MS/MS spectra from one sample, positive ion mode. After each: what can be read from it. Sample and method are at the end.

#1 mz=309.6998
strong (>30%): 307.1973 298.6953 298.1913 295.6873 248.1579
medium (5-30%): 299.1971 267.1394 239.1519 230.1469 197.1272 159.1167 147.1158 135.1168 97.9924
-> Unassigned. Retention time: 512 s.

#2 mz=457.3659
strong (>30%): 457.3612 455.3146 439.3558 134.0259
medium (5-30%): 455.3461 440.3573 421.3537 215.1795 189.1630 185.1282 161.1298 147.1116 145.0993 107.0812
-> Neutral losses: H2O to 439.3558. Fragments with one fitting formula: 147.1116 C6H15N2O2+. Retention time: 512 s.

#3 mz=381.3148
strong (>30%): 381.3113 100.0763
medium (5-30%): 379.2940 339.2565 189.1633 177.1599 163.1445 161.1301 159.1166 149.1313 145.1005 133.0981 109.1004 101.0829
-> Fragments with one fitting formula: 159.1166 C12H15+, 149.1313 C11H17+, 145.1005 C11H13+, 109.1004 C8H13+, 100.0763 C5H10NO+. Retention time: 512 s.

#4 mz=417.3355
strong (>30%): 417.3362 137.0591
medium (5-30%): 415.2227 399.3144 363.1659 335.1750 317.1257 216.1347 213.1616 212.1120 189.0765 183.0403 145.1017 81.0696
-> The ion is C27H45O3+. Retention time: 517 s.

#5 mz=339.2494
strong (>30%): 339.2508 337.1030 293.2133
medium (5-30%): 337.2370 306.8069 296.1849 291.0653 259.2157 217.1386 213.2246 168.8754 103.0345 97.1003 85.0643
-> The ion is C18H36NaO4+. Another ion of the same compound would help confirm this. Retention time: 517 s.

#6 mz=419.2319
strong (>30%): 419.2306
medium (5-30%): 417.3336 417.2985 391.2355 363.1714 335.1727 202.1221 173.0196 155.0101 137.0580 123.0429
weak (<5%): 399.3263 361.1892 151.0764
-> Neutral losses: CO to 391.2355. Retention time: 517 s.

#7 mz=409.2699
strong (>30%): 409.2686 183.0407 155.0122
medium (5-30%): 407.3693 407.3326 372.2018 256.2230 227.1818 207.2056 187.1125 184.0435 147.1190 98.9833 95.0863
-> Best ion formula, uncertain: C20H42O6P+. Confidence 0.57. Retention time: 518 s.
Possible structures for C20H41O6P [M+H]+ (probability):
(5-pentadecyl-1,4-dioxan-2-yl)methyl dihydrogen phosphate, CCCCCCCCCCCCCCCC1COC(COP(=O)(O)O)CO1: 20%
none of these: 80%
Peak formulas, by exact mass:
409.2686 C20H42O6P+ (precursor)
183.0407 C5H12O5P+
98.9833 H4O4P+

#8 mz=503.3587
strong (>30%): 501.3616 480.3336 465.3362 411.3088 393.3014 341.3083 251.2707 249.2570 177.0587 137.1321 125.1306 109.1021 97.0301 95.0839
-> Fragments with one fitting formula: 137.1321 C10H17+. Retention time: 519 s.

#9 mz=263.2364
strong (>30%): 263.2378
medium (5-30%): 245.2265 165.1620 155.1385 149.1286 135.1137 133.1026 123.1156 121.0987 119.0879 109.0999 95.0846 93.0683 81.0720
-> The ion is C18H31O+. This scan alone may not settle the call. Retention time: 523 s.

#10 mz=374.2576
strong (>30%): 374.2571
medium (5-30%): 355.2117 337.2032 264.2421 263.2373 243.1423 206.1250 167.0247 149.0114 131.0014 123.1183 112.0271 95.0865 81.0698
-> Fragments with one fitting formula: 81.0698 C6H9+. Retention time: 525 s.

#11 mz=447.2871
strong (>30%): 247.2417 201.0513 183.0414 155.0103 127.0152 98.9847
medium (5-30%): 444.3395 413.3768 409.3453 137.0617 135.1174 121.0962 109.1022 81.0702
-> Fragments with one fitting formula: 121.0962 C4H13N2O2+, 81.0702 C6H9+. Retention time: 526 s.

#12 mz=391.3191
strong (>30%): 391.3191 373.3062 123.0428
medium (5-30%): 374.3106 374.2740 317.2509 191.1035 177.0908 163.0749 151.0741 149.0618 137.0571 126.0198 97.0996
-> C25H43O3+; most likely C25H42O3 as [M+H]+. No structure assigned. Confidence 0.76. Retention time: 528 s.
Peak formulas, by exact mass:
391.3191 C25H43O3+ (precursor)
373.3062 C25H41O2+ (H2O lost)
177.0908 C11H13O2+
163.0749 C10H11O2+
151.0741 C9H11O2+
123.0428 C7H7O2+

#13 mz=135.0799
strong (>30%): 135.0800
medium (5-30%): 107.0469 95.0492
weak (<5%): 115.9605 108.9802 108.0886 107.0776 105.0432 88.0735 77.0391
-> Best ion formula, uncertain: C9H11O+. The call may need more than this one scan. Retention time: 528 s.

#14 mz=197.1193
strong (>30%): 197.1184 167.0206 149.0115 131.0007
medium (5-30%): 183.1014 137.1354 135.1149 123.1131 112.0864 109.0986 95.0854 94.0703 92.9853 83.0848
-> Unassigned. Retention time: 529 s.

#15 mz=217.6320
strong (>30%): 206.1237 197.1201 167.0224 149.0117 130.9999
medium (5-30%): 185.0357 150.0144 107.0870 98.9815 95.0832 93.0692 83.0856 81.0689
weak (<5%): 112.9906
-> Unknown. Retention time: 532 s.

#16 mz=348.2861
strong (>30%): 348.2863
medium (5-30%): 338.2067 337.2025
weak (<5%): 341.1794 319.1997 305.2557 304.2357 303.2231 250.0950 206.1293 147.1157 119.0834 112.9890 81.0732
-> The ion is C20H39NNaO2+. Another ion of the same compound would help confirm this. Retention time: 533 s.

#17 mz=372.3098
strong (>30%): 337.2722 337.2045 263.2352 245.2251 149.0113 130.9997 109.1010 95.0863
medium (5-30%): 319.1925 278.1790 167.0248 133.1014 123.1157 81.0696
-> C21H42NO4+; most likely C21H38O4 as [M+NH4]+. No structure assigned. Retention time: 533 s.

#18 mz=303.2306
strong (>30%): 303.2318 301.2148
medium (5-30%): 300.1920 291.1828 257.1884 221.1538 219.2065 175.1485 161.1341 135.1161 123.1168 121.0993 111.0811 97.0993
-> The ion is C20H31O2+. Retention time: 536 s.

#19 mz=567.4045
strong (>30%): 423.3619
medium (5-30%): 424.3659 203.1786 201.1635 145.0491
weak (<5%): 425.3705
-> Best ion formula, uncertain: C36H55O5+. Class: Prenol lipids. Confidence 0.88. Retention time: 539 s.
Possible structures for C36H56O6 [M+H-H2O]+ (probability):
CC1=C(O)C(=O)CC(OC2CC(C)(C)CC3C4=CCC5C6(C)CCC(O)C(C)(CO)C6CCC5(C)C4(C)CCC23C)O1: 14%
none of these: 86%
Peak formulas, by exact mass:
423.3619 C30H47O+
203.1786 C15H23+
201.1635 C15H21+
145.0491 C6H9O4+

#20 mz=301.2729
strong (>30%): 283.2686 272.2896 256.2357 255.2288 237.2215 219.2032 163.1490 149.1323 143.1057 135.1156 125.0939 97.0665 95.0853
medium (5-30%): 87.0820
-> The ion is C18H37O3+. Retention time: 539 s.

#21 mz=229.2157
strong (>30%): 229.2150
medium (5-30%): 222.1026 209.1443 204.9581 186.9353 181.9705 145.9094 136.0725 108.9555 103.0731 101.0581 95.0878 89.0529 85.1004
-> C14H29O2+; most likely C14H28O2 as [M+H]+. No structure assigned. Retention time: 539 s.

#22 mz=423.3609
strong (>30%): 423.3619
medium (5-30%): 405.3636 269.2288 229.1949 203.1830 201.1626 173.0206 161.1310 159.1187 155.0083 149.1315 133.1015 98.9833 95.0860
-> Best ion formula, uncertain: C30H47O+. Retention time: 540 s.

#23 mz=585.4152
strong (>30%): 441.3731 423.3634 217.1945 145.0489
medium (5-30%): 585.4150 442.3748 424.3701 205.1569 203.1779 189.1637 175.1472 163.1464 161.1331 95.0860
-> Best ion formula, uncertain: C36H57O6+. Confidence 0.86. Retention time: 541 s.
Peak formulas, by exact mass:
585.4150 C36H57O6+ (precursor)
441.3731 C30H49O2+
424.3701 C30H48O+•
217.1945 C16H25+
205.1569 C14H21O+
203.1779 C15H23+
189.1637 C14H21+
175.1472 C13H19+
163.1464 C12H19+
145.0489 C6H9O4+
95.0860 C7H11+

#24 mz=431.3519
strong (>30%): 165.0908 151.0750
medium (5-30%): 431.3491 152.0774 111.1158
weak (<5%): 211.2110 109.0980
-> Best ion formula, uncertain: C28H47O3+. Confidence 0.85. Retention time: 543 s.
Peak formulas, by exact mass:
431.3491 C28H47O3+ (precursor)
165.0908 C10H13O2+
151.0750 C9H11O2+
111.1158 C8H15+

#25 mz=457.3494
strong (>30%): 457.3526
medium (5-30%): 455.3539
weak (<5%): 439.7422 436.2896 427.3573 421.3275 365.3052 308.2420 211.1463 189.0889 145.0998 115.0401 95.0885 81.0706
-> Neutral losses: 2 H2O to 421.3275. Fragments with one fitting formula: 81.0706 C6H9+. Retention time: 544 s.

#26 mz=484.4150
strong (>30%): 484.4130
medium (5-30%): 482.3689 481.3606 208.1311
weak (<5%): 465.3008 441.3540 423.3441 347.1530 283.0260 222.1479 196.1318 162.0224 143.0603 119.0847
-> Fragments with one fitting formula: 119.0847 C9H11+. Retention time: 544 s.

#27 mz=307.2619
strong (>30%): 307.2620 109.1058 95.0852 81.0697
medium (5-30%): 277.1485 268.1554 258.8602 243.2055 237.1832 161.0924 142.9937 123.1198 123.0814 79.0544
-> The ion is C20H35O2+. Retention time: 545 s.

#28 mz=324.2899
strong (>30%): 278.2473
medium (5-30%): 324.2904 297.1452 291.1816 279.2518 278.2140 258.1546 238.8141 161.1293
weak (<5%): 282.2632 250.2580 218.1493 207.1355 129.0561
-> Best ion formula, uncertain: C20H38NO2+. Confidence 0.90. Retention time: 545 s.
Peak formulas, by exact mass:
324.2904 C20H38NO2+ (precursor)
278.2473 C18H32NO+ (C2H6O lost)

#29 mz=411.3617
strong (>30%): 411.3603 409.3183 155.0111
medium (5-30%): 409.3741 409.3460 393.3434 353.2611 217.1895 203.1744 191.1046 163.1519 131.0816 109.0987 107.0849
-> Fragments with one fitting formula: 107.0849 C8H11+. Retention time: 547 s.

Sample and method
Organism or sample type: Mus musculus
Instrument: Bruker impact HD (Q-TOF)
Preparation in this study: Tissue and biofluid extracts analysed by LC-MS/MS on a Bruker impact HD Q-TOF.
Study design: Metabolomics of maternal and fetal tissues and biofluids in a mouse maternal immune stimulation (MIA) model at embryonic day 17.5. Dams were injected with saline or poly(I:C), and many organs were sampled to study the fetomaternal metabolome and the microbiome's role.
Treatment: saline (vehicle control)
Time: embryonic day 17.5
Material: feces
Title: Maternal and fetal metabolites during MIA (mouse) E17.5
MassIVE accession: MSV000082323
